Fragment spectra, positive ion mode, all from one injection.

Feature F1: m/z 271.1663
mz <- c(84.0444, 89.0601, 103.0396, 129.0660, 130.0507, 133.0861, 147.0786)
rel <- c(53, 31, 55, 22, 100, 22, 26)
ion <- c("C4H6NO+", "C4H9O2+", "C4H7O3+", "C5H9N2O2+", "C5H8NO3+", "C6H13O3+", "C5H11N2O3+")
ID: A weak lead: FA 8:1 amide of glutamine, C13H22N2O4, [M+H]+. Retention time: 5.1 min. CE 20.

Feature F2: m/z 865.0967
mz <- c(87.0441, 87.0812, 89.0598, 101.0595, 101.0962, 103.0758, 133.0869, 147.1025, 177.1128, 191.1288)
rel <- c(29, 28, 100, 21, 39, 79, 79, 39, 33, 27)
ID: Fragments with one fitting formula: 89.0598 C4H9O2+, 87.0441 C4H7O2+. No formula scored well. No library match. The spectrum may be mixed. Retention time: 5.4 min. CE 20.

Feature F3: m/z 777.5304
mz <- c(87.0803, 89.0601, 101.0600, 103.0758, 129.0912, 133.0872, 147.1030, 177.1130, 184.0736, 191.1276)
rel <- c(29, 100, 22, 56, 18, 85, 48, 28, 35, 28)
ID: Fragments with one fitting formula: 89.0601 C4H9O2+. No formula scored well. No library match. The spectrum may be mixed. Retention time: 5.4 min. CE 20.

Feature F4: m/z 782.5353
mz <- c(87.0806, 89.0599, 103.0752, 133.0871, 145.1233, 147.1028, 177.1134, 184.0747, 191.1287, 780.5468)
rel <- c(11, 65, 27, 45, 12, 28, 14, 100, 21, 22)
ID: Fragments with one fitting formula: 89.0599 C4H9O2+. No formula scored well. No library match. Retention time: 5.4 min. CE 20.

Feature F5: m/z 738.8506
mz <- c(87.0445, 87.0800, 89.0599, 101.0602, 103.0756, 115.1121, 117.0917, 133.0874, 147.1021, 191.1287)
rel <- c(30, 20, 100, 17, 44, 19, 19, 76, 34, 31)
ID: Fragments with one fitting formula: 89.0599 C4H9O2+, 87.0445 C4H7O2+. No formula scored well. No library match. The spectrum may be mixed. Retention time: 5.1 min. CE 20.

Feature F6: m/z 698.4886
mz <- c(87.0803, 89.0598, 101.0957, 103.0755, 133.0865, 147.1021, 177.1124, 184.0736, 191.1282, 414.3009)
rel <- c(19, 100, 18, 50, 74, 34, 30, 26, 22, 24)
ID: Fragments with one fitting formula: 89.0598 C4H9O2+. Ranked ion formulas (unconfirmed): C38H68NO10+ (100% of fragment height). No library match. The spectrum may be mixed. Retention time: 5.2 min. CE 20.

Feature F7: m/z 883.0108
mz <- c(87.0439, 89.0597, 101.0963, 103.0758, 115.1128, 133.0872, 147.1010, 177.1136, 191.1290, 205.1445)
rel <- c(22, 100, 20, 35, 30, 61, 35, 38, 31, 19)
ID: Fragments with one fitting formula: 89.0597 C4H9O2+, 87.0439 C4H7O2+. No formula scored well. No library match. The spectrum may be mixed. Retention time: 5.2 min. CE 20.

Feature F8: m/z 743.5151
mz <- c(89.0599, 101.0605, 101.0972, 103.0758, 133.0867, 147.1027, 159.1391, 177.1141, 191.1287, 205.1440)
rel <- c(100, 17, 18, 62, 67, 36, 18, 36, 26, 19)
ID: Fragments with one fitting formula: 89.0599 C4H9O2+. Ranked ion formulas (unconfirmed): C44H71O9+ (100% of fragment height). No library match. The spectrum may be mixed. Retention time: 5.2 min. CE 20.

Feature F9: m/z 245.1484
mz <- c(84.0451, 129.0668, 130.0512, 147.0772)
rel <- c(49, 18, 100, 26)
ion <- c("C4H6NO+", "C5H9N2O2+", "C5H8NO3+ from *C(CCC(N)=O)C(=O)O", "C5H11N2O3+ from *NC(CCC(N)=O)C(=O)O")
ID: [M+H]+ of C11H20N2O4, probably hexanoylglutamine, CCCCCC(=O)NC(CCC(N)=O)C(=O)O. Likely class: Carboxylic acids and derivatives. Retention time: 5.4 min. CE 20.
Ranked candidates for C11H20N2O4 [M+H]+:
hexanoylglutamine, CCCCCC(=O)NC(CCC(N)=O)C(=O)O 0.78
something else 0.22

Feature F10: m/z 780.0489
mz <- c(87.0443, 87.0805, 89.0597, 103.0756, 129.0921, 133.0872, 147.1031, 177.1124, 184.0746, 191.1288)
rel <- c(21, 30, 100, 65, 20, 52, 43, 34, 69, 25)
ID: Fragments with one fitting formula: 89.0597 C4H9O2+, 87.0443 C4H7O2+. No formula scored well. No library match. The spectrum may be mixed. Retention time: 5.2 min. CE 20.

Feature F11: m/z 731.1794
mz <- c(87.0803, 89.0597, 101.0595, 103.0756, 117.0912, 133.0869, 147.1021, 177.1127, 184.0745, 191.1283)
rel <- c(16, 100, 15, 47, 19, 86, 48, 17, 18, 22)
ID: Fragments with one fitting formula: 89.0597 C4H9O2+. Ranked ion formulas (unconfirmed): C34H35O18+ (100% of fragment height). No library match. The spectrum may be mixed. Retention time: 5.2 min. CE 20.

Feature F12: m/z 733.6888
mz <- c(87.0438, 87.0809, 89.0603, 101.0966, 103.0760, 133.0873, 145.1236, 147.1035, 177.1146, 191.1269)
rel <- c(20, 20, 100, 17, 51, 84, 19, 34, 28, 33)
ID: Fragments with one fitting formula: 89.0603 C4H9O2+, 87.0438 C4H7O2+. No formula scored well. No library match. The spectrum may be mixed. Retention time: 5.1 min. CE 20.

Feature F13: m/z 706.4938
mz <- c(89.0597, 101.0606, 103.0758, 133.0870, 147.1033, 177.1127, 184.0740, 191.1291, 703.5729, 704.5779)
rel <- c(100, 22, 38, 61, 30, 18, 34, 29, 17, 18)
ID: Fragments with one fitting formula: 89.0597 C4H9O2+. Ranked ion formulas (unconfirmed): C40H68NO9+ (89% of fragment height). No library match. The spectrum may be mixed. Retention time: 5.1 min. CE 20.

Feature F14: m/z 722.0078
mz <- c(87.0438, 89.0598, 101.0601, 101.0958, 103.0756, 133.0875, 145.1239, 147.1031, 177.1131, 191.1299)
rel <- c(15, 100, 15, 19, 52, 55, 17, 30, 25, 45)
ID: Fragments with one fitting formula: 89.0598 C4H9O2+, 87.0438 C4H7O2+. No formula scored well. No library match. The spectrum may be mixed. Retention time: 5.1 min. CE 20.

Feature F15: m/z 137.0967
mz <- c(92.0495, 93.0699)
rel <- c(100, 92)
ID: Ion formula probably C9H13O+. Possibly formed in the source. Much of the strong signal is not assigned to this ion. Retention time: 5.1 min. CE 20.

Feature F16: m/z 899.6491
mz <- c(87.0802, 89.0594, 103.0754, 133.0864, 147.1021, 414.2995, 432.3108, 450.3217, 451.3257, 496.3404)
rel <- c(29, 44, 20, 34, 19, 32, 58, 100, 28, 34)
ion <- c("C5H11O+", NA, "C5H11O2+", NA, "C7H15O3+", NA, "C26H42NO4+", NA, NA, "C31H46NO4+")
ID: The ion is C52H87N2O10+. A better scan would help confirm this. The spectrum may be mixed. Retention time: 5.2 min. CE 20.
Ranked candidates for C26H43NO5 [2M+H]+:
Glycoursodeoxycholic acid, CC(CCC(=O)NCC(=O)O)C1CCC2C3C(O)CC4CC(O)CCC4(C)C3CCC12C 0.30
glycodeoxycholic acid, CC(CCC(=O)NCC(=O)O)C1CCC2C3CCC4CC(O)CCC4(C)C3CC(O)C12C 0.05
Glycohyodeoxycholic acid, CC(CCC(=O)NCC(=O)O)C1CCC2C3CC(O)C4CC(O)CCC4(C)C3CCC12C 0.05
something else 0.60

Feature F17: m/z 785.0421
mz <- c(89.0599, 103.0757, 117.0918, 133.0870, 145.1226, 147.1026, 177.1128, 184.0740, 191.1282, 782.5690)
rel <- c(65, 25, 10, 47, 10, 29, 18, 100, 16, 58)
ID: Fragments with one fitting formula: 89.0599 C4H9O2+. No formula scored well. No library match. The spectrum may be mixed. Retention time: 5.4 min. CE 20.

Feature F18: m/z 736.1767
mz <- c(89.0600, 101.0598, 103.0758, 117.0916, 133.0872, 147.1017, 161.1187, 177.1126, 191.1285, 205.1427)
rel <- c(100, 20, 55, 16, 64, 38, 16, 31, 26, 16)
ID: Fragments with one fitting formula: 89.0600 C4H9O2+. Ranked ion formulas (unconfirmed): C32H34NO19+ (100% of fragment height). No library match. The spectrum may be mixed. Retention time: 5.1 min. CE 20.

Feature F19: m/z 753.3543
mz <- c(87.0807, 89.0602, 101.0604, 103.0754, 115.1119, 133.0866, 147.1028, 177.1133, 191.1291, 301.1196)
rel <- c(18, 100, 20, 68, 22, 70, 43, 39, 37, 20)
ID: Fragments with one fitting formula: 89.0602 C4H9O2+. No formula scored well. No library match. The spectrum may be mixed. Retention time: 5.0 min. CE 20.

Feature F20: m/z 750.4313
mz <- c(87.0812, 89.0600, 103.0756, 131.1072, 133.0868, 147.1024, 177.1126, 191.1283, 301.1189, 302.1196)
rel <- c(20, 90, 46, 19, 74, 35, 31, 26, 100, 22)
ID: Fragments with one fitting formula: 89.0600 C4H9O2+. No formula scored well. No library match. The spectrum may be mixed. Retention time: 5.3 min. CE 20.

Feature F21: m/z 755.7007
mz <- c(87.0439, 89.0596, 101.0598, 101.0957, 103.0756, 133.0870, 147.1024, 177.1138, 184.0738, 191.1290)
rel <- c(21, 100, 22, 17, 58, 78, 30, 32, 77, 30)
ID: Fragments with one fitting formula: 89.0596 C4H9O2+, 87.0439 C4H7O2+. No formula scored well. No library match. The spectrum may be mixed. Retention time: 5.1 min. CE 20.

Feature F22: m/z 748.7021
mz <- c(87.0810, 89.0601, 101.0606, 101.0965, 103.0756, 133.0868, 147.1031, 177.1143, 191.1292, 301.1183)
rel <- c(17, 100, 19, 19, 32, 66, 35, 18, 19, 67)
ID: Fragments with one fitting formula: 89.0601 C4H9O2+. No formula scored well. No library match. The spectrum may be mixed. Retention time: 5.2 min. CE 20.

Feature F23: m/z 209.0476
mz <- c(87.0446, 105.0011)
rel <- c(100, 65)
ion <- c("C4H7O2+", "C3H5O2S+")
ID: Likely formula C7H12O5S ([M+H]+, ion C7H13O5S+). Retention time: 5.3 min. CE 20.
Ranked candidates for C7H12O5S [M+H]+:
COC(=O)CCS(=O)CCC(=O)O (in silico) 0.20
something else 0.80

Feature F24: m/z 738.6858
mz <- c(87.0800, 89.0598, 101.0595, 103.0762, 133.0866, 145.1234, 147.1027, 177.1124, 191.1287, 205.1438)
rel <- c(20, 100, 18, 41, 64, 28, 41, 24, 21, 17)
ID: Fragments with one fitting formula: 89.0598 C4H9O2+. No formula scored well. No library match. The spectrum may be mixed. Retention time: 5.0 min. CE 20.

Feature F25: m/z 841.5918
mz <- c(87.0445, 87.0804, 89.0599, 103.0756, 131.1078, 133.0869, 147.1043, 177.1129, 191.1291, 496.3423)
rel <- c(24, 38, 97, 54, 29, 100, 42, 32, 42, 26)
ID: Fragments with one fitting formula: 89.0599 C4H9O2+, 87.0445 C4H7O2+. No formula scored well. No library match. The spectrum may be mixed. Retention time: 5.3 min. CE 20.

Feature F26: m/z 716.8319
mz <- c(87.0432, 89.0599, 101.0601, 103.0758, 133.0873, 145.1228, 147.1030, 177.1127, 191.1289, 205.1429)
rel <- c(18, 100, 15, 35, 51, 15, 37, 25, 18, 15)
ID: Fragments with one fitting formula: 89.0599 C4H9O2+, 87.0432 C4H7O2+. No formula scored well. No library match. The spectrum may be mixed. Retention time: 5.0 min. CE 20.

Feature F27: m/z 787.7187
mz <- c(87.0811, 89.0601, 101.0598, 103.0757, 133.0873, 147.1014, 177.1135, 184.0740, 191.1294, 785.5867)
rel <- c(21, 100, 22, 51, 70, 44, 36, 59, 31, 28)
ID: Fragments with one fitting formula: 89.0601 C4H9O2+. No formula scored well. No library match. The spectrum may be mixed. Retention time: 5.1 min. CE 20.

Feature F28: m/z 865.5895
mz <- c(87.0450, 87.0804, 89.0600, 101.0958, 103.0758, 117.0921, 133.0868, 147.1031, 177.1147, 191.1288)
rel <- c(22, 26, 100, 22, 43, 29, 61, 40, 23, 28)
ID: Fragments with one fitting formula: 89.0600 C4H9O2+, 87.0450 C4H7O2+. No formula scored well. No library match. The spectrum may be mixed. Retention time: 5.3 min. CE 20.

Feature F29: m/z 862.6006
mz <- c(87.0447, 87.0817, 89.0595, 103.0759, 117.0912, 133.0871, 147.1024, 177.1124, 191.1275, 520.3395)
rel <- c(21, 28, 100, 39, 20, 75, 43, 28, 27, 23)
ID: Fragments with one fitting formula: 89.0595 C4H9O2+, 87.0447 C4H7O2+. No formula scored well. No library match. The spectrum may be mixed. Retention time: 5.2 min. CE 20.

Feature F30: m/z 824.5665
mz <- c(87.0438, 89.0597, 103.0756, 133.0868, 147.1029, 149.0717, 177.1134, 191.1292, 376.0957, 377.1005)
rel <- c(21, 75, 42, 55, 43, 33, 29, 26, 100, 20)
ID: Fragments with one fitting formula: 89.0597 C4H9O2+, 87.0438 C4H7O2+. No formula scored well. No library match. The spectrum may be mixed. Retention time: 5.4 min. CE 20.

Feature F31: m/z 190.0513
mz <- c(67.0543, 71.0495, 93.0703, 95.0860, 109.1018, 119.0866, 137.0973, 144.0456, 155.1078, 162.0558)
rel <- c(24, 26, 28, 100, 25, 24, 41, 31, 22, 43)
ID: The ion is C10H8NO3+. A better scan would help confirm this. Much of the strong signal is not assigned to this ion. Retention time: 5.3 min. CE 20.

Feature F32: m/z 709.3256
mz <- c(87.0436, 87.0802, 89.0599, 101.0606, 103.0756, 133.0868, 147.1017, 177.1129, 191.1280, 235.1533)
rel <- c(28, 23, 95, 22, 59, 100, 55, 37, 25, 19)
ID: Fragments with one fitting formula: 89.0599 C4H9O2+, 87.0436 C4H7O2+. Ranked ion formulas (unconfirmed): C32H53O17+ (100% of fragment height); C39H49O12+ (100% of fragment height). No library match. The spectrum may be mixed. Retention time: 5.1 min. CE 20.

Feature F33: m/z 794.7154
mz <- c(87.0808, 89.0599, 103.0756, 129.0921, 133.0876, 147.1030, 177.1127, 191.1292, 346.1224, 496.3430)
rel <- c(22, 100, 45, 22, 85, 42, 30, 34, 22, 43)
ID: Fragments with one fitting formula: 89.0599 C4H9O2+. No formula scored well. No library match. The spectrum may be mixed. Retention time: 5.4 min. CE 20.

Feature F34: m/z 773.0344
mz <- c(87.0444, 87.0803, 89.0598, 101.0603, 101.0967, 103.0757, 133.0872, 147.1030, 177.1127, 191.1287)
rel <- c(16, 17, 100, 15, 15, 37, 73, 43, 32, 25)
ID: Fragments with one fitting formula: 89.0598 C4H9O2+, 87.0444 C4H7O2+. No formula scored well. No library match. The spectrum may be mixed. Retention time: 5.4 min. CE 20.

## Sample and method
Sample origin: Homo sapiens
Acquired on: Bruker Impact II QqTOF
Material: serum
Clinical group: compensated NAFLD-related cirrhosis
Method: HILIC; SeQuant ZIC-pHILIC Column; Bruker Impact II QqTOF
Sample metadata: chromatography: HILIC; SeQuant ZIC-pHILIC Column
Dataset: Cirrhosis-related metabolomics study
Repository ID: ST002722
